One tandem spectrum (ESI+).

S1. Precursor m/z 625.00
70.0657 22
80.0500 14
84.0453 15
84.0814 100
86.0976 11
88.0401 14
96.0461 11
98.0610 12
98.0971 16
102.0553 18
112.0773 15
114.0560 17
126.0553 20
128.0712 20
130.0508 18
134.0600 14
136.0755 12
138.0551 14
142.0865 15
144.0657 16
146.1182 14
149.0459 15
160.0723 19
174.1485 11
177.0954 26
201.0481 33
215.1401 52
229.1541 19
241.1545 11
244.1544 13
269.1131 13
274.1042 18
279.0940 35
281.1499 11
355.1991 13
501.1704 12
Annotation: Reads as inorganic or metal-containing ion. This scan alone may not settle the call. Retention time: 0.8 min.

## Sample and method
Source given for the study: cover crops
Study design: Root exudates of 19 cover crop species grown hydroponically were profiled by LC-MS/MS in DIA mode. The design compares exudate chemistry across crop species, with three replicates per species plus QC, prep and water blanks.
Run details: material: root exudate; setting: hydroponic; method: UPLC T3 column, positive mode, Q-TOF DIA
Title: CoverCrop RootExudates LCMS/MS DIA
